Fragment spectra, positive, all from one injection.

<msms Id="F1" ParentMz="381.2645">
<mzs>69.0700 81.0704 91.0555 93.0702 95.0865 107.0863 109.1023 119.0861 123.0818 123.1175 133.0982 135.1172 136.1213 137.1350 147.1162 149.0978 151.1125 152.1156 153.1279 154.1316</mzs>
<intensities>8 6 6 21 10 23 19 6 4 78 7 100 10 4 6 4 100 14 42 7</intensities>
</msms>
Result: Ion formula probably C22H37O5+. Confidence 0.79. Observed at 7.5 min.
Peaks:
  123.0818 C8H11O+
  119.0861 C9H11+
  109.1023 C8H13+
  107.0863 C8H11+
  95.0865 C7H11+
  93.0702 C7H9+
  91.0555 C7H7+
  81.0704 C6H9+
  69.0700 C5H9+

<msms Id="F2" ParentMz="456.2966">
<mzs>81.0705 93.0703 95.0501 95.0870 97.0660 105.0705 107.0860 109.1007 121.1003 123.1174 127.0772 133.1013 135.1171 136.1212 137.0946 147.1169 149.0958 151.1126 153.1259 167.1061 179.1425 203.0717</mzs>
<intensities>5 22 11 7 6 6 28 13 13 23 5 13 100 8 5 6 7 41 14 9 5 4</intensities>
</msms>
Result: Likely formula C24H38O7 ([M+NH4]+, ion C24H42NO7+). Confidence 0.84. Observed at 7.6 min.
Peaks:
  203.0717 C12H11O3+
  149.0958 C10H13O+
  147.1169 C11H15+
  109.1007 C8H13+
  107.0860 C8H11+
  105.0705 C8H9+
  97.0660 C6H9O+
  95.0501 C6H7O+
  93.0703 C7H9+
  81.0705 C6H9+

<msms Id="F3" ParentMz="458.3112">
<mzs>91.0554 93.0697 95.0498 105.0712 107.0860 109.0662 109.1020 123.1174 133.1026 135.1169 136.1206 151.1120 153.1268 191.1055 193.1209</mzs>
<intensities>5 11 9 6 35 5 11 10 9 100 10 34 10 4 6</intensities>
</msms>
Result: Likely formula C24H40O7 ([M+NH4]+, ion C24H44NO7+). Confidence 0.88. Observed at 7.6 min.
Peaks:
  109.1020 C8H13+
  107.0860 C8H11+
  105.0712 C8H9+
  95.0498 C6H7O+
  93.0697 C7H9+
  91.0554 C7H7+

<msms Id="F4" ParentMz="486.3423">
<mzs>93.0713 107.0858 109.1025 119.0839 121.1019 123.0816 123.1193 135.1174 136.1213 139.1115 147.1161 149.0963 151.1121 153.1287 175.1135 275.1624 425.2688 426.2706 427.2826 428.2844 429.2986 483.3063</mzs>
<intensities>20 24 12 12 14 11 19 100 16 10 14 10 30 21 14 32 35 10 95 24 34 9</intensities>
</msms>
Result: Likely formula C26H44O7 ([M+NH4]+, ion C26H48NO7+). Some main peaks are unassigned, so the spectrum may be mixed. Observed at 7.6 min.

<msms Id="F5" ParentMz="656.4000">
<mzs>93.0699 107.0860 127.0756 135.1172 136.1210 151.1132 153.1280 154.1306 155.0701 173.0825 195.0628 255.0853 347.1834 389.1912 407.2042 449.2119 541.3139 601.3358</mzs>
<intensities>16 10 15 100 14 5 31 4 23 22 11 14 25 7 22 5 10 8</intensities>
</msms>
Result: Low-mass fragments fit 127.0756 C7H11O2+, 107.0860 C8H11+, 93.0699 C7H9+. No confident formula. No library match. Observed at 7.6 min.

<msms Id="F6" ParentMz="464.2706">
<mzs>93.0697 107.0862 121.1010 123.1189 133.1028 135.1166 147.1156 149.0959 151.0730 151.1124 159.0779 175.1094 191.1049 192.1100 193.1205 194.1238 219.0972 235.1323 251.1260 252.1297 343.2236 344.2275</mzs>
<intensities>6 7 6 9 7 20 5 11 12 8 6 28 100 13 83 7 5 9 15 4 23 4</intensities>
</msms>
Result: Low-mass fragments fit 107.0862 C8H11+, 93.0697 C7H9+. No confident formula. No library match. Observed at 7.7 min.

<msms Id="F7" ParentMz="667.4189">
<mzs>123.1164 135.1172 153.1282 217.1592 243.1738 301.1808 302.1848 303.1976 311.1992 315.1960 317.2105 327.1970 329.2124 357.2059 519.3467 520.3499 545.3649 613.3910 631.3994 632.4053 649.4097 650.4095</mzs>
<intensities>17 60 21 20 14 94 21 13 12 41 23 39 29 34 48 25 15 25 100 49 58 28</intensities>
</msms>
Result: Losses from the precursor: H2O to 649.4097, 2 H2O to 631.3994. Formula candidates: C38H60NaO8+, score 0.78. The first would be C38H60O8 as [M+Na]+. Assuming C38H60NaO8+: fragment formulas: 649.4097 C38H58NaO7+, 545.3649 C36H49O4+, 519.3467 C32H48NaO4+, 329.2124 C21H29O3+, 327.1970 C21H27O3+, 317.2105 C18H30NaO3+, 315.1960 C20H27O3+, 311.1992 C19H28NaO2+, 303.1976 C19H27O3+, 301.1808 C19H25O3+, 243.1738 C15H24NaO+, 217.1592 C15H21O+. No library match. Observed at 7.7 min.

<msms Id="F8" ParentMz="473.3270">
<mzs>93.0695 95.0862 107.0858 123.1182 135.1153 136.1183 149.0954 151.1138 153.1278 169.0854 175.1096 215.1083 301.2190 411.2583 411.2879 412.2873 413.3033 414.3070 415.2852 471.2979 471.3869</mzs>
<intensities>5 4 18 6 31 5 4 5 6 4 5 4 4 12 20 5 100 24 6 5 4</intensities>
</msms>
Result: Low-mass fragments fit 107.0858 C8H11+. No confident formula. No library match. Observed at 7.7 min.

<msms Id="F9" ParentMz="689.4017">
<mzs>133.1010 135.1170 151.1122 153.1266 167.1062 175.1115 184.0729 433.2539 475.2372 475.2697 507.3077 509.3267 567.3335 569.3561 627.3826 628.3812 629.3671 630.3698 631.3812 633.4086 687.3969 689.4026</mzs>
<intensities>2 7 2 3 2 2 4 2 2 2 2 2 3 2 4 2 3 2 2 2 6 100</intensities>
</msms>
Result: No confident formula. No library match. Observed at 7.8 min.

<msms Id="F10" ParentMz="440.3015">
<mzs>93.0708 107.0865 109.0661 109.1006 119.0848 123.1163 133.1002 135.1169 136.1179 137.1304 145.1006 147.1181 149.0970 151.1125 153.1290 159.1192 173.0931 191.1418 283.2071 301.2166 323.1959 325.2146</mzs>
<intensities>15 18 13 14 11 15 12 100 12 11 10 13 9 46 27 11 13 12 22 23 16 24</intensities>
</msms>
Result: Likely formula C24H38O6 ([M+NH4]+, ion C24H42NO6+). This ion alone may not settle the call. Confidence 0.89. Observed at 7.8 min.
Peaks:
  149.0970 C10H13O+
  147.1181 C11H15+
  109.1006 C8H13+
  109.0661 C7H9O+
  107.0865 C8H11+
  93.0708 C7H9+

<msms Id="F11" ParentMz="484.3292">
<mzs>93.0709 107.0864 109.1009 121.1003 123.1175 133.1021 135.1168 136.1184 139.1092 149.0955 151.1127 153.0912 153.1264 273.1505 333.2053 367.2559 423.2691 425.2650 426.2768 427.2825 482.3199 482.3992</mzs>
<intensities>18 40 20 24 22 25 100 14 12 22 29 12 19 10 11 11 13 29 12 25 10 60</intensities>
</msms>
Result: Low-mass fragments fit 109.1009 C8H13+, 107.0864 C8H11+, 93.0709 C7H9+. No confident formula. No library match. Observed at 7.9 min.

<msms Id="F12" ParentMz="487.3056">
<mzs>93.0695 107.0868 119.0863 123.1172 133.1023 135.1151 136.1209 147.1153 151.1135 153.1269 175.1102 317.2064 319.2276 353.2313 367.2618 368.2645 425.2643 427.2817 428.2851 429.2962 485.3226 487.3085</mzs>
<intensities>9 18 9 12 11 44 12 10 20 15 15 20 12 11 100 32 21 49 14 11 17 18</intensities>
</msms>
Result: Low-mass fragments fit 119.0863 C9H11+, 93.0695 C7H9+. No confident formula. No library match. Observed at 8.0 min.

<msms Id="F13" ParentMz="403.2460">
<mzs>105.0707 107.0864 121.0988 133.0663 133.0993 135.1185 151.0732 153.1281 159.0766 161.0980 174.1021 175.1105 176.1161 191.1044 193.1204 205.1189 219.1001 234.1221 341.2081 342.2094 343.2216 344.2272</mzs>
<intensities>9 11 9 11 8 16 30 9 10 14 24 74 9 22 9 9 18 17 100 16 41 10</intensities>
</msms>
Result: Likely formula C22H36O5 ([M+Na]+, ion C22H36NaO5+). Observed at 8.1 min.

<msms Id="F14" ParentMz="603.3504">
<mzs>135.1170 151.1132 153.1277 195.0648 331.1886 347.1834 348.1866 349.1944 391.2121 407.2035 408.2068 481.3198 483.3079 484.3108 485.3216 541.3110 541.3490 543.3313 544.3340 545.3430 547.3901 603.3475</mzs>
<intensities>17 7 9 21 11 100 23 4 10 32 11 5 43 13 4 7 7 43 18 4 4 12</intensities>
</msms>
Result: Likely formula C32H52O9 ([M+Na]+, ion C32H52NaO9+). Confidence 0.74. Observed at 8.2 min.
Peaks:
  603.3475 precursor
  543.3313 C30H48NaO7+ (loss of C2H4O2)
  483.3079 C28H44NaO5+ (loss of C4H8O4)
  481.3198 C27H45O7+ (loss of C5H7NaO2)
  407.2035 C20H32NaO7+ (loss of C12H20O2)
  347.1834 C18H28NaO5+
  331.1886 C18H28NaO4+

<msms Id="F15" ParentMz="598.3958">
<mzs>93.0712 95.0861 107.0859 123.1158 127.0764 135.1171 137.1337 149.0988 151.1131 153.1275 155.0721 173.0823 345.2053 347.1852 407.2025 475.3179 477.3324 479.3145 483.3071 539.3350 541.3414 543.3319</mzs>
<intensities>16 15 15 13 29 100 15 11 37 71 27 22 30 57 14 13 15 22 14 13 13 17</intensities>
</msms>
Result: Ion formula probably C32H56NO9+. Confidence 0.59. Observed at 8.2 min.
Peaks:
  173.0823 C8H13O4+
  137.1337 C10H17+
  127.0764 C7H11O2+
  107.0859 C8H11+
  95.0861 C7H11+
  93.0712 C7H9+

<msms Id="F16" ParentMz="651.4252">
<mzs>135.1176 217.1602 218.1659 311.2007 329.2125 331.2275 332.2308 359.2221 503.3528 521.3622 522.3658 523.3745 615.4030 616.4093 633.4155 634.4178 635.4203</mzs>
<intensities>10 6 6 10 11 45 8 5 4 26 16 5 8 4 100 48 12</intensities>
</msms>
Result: Losses from the precursor: H2O to 633.4155. Formula candidates: C35H59N2O9+, score 0.15. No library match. Observed at 8.2 min.

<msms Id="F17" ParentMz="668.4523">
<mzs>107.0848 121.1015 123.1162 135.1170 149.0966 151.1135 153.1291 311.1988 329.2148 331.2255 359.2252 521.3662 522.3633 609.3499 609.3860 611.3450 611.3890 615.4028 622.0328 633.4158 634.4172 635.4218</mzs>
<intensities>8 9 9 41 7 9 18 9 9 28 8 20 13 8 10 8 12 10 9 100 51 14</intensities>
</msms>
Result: Losses from the precursor: H2O + NH3 to 633.4158. Low-mass fragments fit 149.0966 C10H13O+. No confident formula. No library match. Observed at 8.3 min.

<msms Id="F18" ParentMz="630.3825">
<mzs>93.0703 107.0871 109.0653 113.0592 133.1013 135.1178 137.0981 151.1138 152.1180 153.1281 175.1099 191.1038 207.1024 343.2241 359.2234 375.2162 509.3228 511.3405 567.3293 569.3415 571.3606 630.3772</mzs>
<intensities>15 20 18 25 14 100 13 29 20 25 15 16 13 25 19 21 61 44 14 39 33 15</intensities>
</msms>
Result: Low-mass fragments fit 152.1180 C8H14N3+, 109.0653 C7H9O+, 93.0703 C7H9+. No confident formula. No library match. Observed at 8.3 min.

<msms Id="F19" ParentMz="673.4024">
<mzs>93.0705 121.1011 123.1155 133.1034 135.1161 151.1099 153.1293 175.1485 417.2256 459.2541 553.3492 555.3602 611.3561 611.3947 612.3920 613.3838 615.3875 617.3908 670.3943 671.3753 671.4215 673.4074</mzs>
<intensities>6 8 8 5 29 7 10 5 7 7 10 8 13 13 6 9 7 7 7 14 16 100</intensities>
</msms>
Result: Losses from the precursor: C2H4O2 to 613.3838. Low-mass fragments fit 93.0705 C7H9+. No confident formula. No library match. Observed at 8.3 min.

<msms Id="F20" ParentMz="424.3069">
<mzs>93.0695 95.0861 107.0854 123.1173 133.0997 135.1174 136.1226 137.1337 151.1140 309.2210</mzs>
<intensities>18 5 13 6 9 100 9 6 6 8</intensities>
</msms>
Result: Ion formula probably C24H42NO5+. Confidence 0.65. Observed at 8.3 min.
Peaks:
  309.2210 C22H29O+ (loss of C2H13NO4)
  137.1337 C10H17+
  107.0854 C8H11+
  95.0861 C7H11+
  93.0695 C7H9+

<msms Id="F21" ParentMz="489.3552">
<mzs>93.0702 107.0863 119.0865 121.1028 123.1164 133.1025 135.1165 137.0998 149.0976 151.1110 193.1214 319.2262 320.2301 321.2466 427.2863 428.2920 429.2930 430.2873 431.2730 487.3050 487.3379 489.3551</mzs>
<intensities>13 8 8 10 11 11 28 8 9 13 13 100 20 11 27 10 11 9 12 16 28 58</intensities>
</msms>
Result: Low-mass fragments fit 119.0865 C9H11+, 107.0863 C8H11+, 93.0702 C7H9+. No confident formula. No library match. Observed at 8.3 min.

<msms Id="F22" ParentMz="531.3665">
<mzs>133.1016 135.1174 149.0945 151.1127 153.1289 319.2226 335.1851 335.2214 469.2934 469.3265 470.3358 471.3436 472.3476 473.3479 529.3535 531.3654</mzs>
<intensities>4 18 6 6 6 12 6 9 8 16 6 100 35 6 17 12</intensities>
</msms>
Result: Likely formula C30H52O6 ([M+Na]+, ion C30H52NaO6+). Observed at 8.4 min.

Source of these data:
Source given for the study: food metagenome
MS platform: maXis
This injection: food category: food_source_plant; method: C18 reverse phase UHPLC, ESI positive, Bruker maXis impact HD; material: Cardamom_dried; setting: solid material, frozen; extract: ethanol-water (19:1)
Data set: GFOP - Food - Beverage - Data set 1
